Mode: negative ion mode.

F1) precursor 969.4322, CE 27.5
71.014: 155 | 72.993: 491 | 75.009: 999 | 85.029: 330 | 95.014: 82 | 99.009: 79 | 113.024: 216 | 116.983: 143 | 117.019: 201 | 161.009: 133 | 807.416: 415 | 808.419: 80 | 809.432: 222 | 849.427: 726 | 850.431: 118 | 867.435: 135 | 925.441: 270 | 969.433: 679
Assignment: C47H69O21-; most likely C47H70O21 as [M-H]-. No structure assigned.
Assigned peaks: 71.014 C3H3O2-; 72.993 C2HO3-; 75.009 C2H3O3-; 85.029 C4H5O2-; 95.014 C5H3O2-; 99.009 C4H3O3-; 113.024 C5H5O3-; 116.983 C3HO5-; 117.019 C4H5O4-; 161.009 C5H5O6-; 807.416 C42H63O15-; 849.427 C44H65O16-; 969.433 precursor

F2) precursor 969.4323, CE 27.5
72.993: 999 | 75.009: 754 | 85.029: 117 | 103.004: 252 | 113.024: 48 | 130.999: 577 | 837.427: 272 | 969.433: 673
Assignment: Small ions: 103.004 C3H3O4-, 85.029 C4H5O2-, 75.009 C2H3O3-, 72.993 C2HO3-.

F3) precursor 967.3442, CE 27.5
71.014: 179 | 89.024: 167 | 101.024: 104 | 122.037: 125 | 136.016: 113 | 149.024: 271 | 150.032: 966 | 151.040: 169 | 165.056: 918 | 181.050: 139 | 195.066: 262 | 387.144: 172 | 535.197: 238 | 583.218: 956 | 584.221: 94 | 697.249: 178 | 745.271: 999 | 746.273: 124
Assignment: Small ions: 151.040 C8H7O3-, 149.024 C8H5O3-, 101.024 C4H5O3-, 89.024 C3H5O3-, 71.014 C3H3O2-. Commonly read as 89.024 (lactate), though other structures fit.

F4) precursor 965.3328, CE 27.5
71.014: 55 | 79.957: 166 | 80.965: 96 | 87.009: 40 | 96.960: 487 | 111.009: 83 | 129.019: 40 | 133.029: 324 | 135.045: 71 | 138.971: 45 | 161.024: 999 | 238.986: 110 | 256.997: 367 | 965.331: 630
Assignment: Small ions: 111.009 C5H3O3-, 71.014 C3H3O2-.

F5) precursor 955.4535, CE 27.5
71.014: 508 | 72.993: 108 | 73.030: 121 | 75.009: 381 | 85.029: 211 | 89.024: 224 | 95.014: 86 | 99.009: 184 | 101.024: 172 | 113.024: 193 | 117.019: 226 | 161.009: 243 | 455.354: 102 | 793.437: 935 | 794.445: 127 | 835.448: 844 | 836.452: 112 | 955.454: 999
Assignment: Composition C47H71O20-; not identified further.
Assigned peaks: 71.014 C3H3O2-; 72.993 C2HO3-; 73.030 C3H5O2-; 75.009 C2H3O3-; 85.029 C4H5O2-; 89.024 C3H5O3-; 95.014 C5H3O2-; 99.009 C4H3O3-; 101.024 C4H5O3-; 113.024 C5H5O3-; 117.019 C4H5O4-; 161.009 C5H5O6-; 455.354 C30H47O3-; 835.448 C44H67O15-; 955.454 precursor

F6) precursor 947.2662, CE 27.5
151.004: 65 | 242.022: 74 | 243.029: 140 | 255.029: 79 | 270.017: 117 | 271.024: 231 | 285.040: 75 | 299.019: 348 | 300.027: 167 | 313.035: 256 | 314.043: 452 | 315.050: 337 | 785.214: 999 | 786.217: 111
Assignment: C40H51O26-; most likely C40H52O26 as [M-H]-. No structure assigned.

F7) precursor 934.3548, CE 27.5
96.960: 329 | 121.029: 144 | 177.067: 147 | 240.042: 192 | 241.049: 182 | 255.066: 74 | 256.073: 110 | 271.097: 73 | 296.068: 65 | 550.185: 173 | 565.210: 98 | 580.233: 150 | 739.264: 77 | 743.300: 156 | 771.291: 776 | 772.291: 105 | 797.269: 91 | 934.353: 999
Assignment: Small ions: 121.029 C7H5O2-.

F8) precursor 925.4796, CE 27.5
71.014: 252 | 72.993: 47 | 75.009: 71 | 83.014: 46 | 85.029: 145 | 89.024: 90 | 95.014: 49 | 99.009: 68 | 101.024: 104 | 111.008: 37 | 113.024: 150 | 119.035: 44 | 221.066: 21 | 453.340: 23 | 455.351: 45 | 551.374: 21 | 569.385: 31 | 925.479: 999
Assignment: [M-H]- of C47H74O18; a weak lead is CC1(C)CCC2(C(=O)O)CCC3(C)C(=CCC4C5(C)CCC(OC6OC(C(=O)O)C(O)C(OC7OCC(O)C(O)C7O)C6OC6OC(CO)C(O)C(O)C6O)C(C)(C)C5CCC43C)C2C1 or something close to it.
Assigned peaks: 71.014 C3H3O2-; 72.993 C2HO3-; 75.009 C2H3O3-; 83.014 C4H3O2-; 85.029 C4H5O2-; 89.024 C3H5O3-; 95.014 C5H3O2-; 99.009 C4H3O3-; 101.024 C4H5O3-; 111.008 C5H3O3-; 113.024 C5H5O3-; 119.035 C4H7O4-; 453.340 C30H45O3-; 551.374 C35H51O5-; 569.385 C35H53O6-; 925.479 precursor

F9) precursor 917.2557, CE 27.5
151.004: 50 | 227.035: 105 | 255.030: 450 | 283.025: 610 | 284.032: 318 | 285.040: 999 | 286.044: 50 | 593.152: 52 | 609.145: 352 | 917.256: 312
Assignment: [M-H]- of C39H50O25; a weak lead is CC1OC(OCC2OC(Oc3c(-c4ccc(O)cc4)oc4cc(OC5OC(CO)C(O)C(O)C5O)cc(O)c4c3=O)C(O)C(OC3OC(CO)C(O)C(O)C3O)C2O)C(O)C(O)C1O or something close to it.
Assigned peaks: 227.035 C13H7O4-; 285.040 C15H9O6-; 593.152 C27H29O15-; 609.145 C27H29O16-; 917.256 precursor

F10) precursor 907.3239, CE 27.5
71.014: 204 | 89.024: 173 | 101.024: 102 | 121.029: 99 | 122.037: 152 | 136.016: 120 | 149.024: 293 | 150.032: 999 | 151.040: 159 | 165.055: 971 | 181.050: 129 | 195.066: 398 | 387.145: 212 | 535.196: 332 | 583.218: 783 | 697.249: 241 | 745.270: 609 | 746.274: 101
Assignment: [M-H]- of C43H56O21; a weak lead is COc1cc(C(O)C(CO)Oc2c(OC)cc(C3OCC4C(c5ccc(OC6OC(CO)C(O)C(O)C6O)c(OC)c5)OCC34)cc2OC)ccc1OC1OC(CO)C(O)C(O)C1O or something close to it.
Chance of each structure for C43H56O21 [M-H]-: COc1cc(C(O)C(CO)Oc2c(OC)cc(C3OCC4C(c5ccc(OC6OC(CO)C(O)C(O)C6O)c(OC)c5)OCC34)cc2OC)ccc1OC1OC(CO)C(O)C(O)C1O (0.20); COc1cc(C2OCC3C(c4cc(OC)c(O)c(C(CO)C(O)c5cc(OC)c(OC6OC(CO)C(O)C(O)C6O)c(OC)c5)c4)OCC23)ccc1OC1OC(CO)C(O)C(O)C1O (0.09); something else (0.71)
Assigned peaks: 71.014 C3H3O2-; 89.024 C3H5O3-; 101.024 C4H5O3-; 121.029 C7H5O2-; 122.037 C7H6O2-•; 136.016 C7H4O3-•; 149.024 C8H5O3-; 150.032 C8H6O3-•; 151.040 C8H7O3-; 165.055 C9H9O3-; 181.050 C9H9O4-; 195.066 C10H11O4-; 387.145 C21H23O7-; 583.218 C31H35O11-; 745.270 C37H45O16-

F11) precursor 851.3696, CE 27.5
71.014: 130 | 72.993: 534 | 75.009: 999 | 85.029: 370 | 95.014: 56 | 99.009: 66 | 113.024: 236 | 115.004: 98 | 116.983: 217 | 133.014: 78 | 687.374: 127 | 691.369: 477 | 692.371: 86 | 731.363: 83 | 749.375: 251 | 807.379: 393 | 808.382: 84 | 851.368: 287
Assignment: Tentative composition C42H59O18-.
Assigned peaks: 71.014 C3H3O2-; 72.993 C2HO3-; 75.009 C2H3O3-; 85.029 C4H5O2-; 95.014 C5H3O2-; 99.009 C4H3O3-; 113.024 C5H5O3-; 115.004 C4H3O4-; 116.983 C3HO5-; 133.014 C4H5O5-; 687.374 C38H55O11-; 691.369 C37H55O12-; 749.375 C39H57O14-; 851.368 precursor

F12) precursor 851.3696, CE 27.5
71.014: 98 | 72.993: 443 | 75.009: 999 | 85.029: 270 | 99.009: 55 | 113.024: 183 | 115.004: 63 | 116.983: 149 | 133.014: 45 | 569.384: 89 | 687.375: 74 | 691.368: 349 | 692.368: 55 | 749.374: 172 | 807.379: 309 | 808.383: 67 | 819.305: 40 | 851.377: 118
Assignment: Tentative composition C42H59O18-.
Assigned peaks: 71.014 C3H3O2-; 72.993 C2HO3-; 75.009 C2H3O3-; 85.029 C4H5O2-; 99.009 C4H3O3-; 113.024 C5H5O3-; 115.004 C4H3O4-; 116.983 C3HO5-; 133.014 C4H5O5-; 687.375 C38H55O11-; 851.377 precursor

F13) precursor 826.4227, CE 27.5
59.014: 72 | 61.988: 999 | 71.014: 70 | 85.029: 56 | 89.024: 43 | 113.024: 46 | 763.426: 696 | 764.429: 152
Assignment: Tentative composition C41H64NO16-.
Assigned peaks: 59.014 C2H3O2-; 71.014 C3H3O2-; 85.029 C4H5O2-; 89.024 C3H5O3-; 113.024 C5H5O3-

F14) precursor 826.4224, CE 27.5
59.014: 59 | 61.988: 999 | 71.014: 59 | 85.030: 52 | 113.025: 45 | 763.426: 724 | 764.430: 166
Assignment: Tentative composition C41H64NO16-.
Assigned peaks: 59.014 C2H3O2-; 71.014 C3H3O2-; 85.030 C4H5O2-; 113.025 C5H5O3-

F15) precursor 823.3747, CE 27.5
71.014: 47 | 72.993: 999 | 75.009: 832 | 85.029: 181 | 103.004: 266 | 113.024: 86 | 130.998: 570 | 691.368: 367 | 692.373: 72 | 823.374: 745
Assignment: Tentative composition C41H59O17-.
Assigned peaks: 71.014 C3H3O2-; 72.993 C2HO3-; 75.009 C2H3O3-; 85.029 C4H5O2-; 103.004 C3H3O4-; 113.024 C5H5O3-; 130.998 C4H3O5-; 823.374 precursor

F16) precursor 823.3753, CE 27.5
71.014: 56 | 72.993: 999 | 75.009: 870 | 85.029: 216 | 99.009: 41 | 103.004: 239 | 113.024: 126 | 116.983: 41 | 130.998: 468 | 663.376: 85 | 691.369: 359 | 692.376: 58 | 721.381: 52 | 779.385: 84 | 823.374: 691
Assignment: Tentative composition C41H59O17-.
Assigned peaks: 71.014 C3H3O2-; 72.993 C2HO3-; 75.009 C2H3O3-; 85.029 C4H5O2-; 99.009 C4H3O3-; 103.004 C3H3O4-; 113.024 C5H5O3-; 116.983 C3HO5-; 130.998 C4H3O5-; 663.376 C36H55O11-; 691.369 C37H55O12-; 721.381 C38H57O13-; 823.374 precursor

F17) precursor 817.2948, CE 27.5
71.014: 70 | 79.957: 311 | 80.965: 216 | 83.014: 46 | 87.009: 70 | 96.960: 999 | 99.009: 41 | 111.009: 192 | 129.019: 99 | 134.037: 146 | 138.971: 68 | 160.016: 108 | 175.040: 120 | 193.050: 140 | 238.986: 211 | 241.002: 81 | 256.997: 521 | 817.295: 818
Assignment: Small ions: 129.019 C5H5O4-, 111.009 C5H3O3-, 87.009 C3H3O3-, 71.014 C3H3O2-.

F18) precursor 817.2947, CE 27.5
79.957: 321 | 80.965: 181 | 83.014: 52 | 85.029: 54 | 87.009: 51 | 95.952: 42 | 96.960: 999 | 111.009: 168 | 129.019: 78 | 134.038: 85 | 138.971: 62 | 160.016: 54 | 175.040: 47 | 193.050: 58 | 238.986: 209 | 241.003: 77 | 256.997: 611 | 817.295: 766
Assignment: Small ions: 111.009 C5H3O3-, 87.009 C3H3O3-, 85.029 C4H5O2-, 83.014 C4H3O2-.

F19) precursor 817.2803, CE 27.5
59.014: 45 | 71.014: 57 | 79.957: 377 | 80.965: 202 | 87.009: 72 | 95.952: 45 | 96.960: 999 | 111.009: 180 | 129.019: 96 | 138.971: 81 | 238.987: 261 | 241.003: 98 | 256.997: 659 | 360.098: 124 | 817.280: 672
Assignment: Small ions: 111.009 C5H3O3-, 87.009 C3H3O3-, 71.014 C3H3O2-.

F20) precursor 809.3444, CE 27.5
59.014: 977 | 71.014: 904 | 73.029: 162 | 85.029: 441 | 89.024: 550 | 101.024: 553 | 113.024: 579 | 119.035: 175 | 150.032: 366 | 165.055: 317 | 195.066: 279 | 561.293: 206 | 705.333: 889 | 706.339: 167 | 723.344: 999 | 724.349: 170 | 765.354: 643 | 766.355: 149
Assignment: C36H57O20-; most likely C36H58O20 as [M-H]-. No structure assigned. Likely class: Prenol lipids.
Assigned peaks: 59.014 C2H3O2-; 71.014 C3H3O2-; 73.029 C3H5O2-; 85.029 C4H5O2-; 89.024 C3H5O3-; 101.024 C4H5O3-; 113.024 C5H5O3-; 119.035 C4H7O4-; 150.032 C8H6O3-•; 165.055 C9H9O3-; 195.066 C10H11O4-; 561.293 C27H45O12-; 705.333 C33H53O16-; 723.344 C33H55O17- (loss of C3H2O3); 765.354 C35H57O18- (loss of CO2)

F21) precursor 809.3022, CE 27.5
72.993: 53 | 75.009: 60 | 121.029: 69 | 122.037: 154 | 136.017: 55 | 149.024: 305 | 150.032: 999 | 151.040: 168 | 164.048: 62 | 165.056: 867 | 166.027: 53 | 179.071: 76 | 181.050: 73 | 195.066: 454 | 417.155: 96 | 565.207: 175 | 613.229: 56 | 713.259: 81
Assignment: [M-H]- of C42H50O16; a weak lead is COc1cc(C(O)C(CO)Oc2c(OC)cc(C3OCC4C(c5cc(OC)c(OC(CO)C(O)c6ccc(O)c(OC)c6)c(OC)c5)OCC34)cc2OC)ccc1O or something close to it.
Chance of each structure for C42H50O16 [M-H]-: COc1cc(C(O)C(CO)Oc2c(OC)cc(C3OCC4C(c5cc(OC)c(OC(CO)C(O)c6ccc(O)c(OC)c6)c(OC)c5)OCC34)cc2OC)ccc1O (0.17); COc1cc(C(O)C(CO)Oc2ccc(C(O)C(CO)Oc3c(OC)cc(C4OCC5C(c6cc(OC)c(O)c(OC)c6)OCC45)cc3OC)cc2OC)ccc1O (0.08); COc1cc(C(O)C(CO)Oc2c(OC)cc(C3OCC4C(c5cc(OC)c(OC(CO)C(O)c6cccc(O)c6OC)c(OC)c5)OCC34)cc2OC)ccc1O (0.03); something else (0.72)
Assigned peaks: 72.993 C2HO3-; 75.009 C2H3O3-; 121.029 C7H5O2-; 122.037 C7H6O2-•; 149.024 C8H5O3-; 150.032 C8H6O3-•; 151.040 C8H7O3-; 165.056 C9H9O3-; 179.071 C10H11O3-; 181.050 C9H9O4-; 195.066 C10H11O4-; 417.155 C22H25O8-; 613.229 C32H37O12-

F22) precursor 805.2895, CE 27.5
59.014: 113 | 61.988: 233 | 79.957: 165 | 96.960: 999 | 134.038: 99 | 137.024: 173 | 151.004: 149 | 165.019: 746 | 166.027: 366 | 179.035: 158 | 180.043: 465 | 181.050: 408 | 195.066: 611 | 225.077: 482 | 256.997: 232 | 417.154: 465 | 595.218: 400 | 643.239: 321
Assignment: Composition C39H49O18-; not identified further. Likely class: Lignan glycosides.
Assigned peaks: 59.014 C2H3O2-; 137.024 C7H5O3-; 165.019 C8H5O4-; 166.027 C8H6O4-•; 179.035 C9H7O4-; 180.043 C9H8O4-•; 181.050 C9H9O4-; 195.066 C10H11O4-; 225.077 C11H13O5-; 595.218 C32H35O11-

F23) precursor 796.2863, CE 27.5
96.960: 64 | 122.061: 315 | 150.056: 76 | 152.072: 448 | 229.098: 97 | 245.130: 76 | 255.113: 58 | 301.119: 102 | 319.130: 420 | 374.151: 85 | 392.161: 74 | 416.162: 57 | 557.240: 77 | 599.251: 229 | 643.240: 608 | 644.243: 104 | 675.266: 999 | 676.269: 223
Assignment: Small ions: 152.072 C8H10NO2-, 122.061 C7H8NO-.

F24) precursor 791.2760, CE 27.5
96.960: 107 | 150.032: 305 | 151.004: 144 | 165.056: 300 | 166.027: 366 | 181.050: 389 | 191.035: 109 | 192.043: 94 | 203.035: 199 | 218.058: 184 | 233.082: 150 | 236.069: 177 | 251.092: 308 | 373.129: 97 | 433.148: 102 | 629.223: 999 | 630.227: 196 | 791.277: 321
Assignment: C38H47O18-; most likely C38H48O18 as [M-H]-. No structure assigned. Likely class: Lignan glycosides.
Assigned peaks: 150.032 C8H6O3-•; 165.056 C9H9O3-; 166.027 C8H6O4-•; 181.050 C9H9O4-; 191.035 C10H7O4-; 203.035 C11H7O4-; 218.058 C12H10O4-•; 233.082 C13H13O4-; 236.069 C12H12O5-•; 251.092 C13H15O5-; 373.129 C20H21O7-; 791.277 precursor

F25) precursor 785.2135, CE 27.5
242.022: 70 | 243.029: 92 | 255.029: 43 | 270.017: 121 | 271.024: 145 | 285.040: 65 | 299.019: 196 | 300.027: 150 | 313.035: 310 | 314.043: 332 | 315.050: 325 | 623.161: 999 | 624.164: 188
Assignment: Composition C34H41O21-; not identified further.

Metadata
Species named by the depositors: Bassia scoparia
Acquired on: Q Exactive
Title: Reference metabolome of Bassia scoparia, several tissues, redundant spectra removed
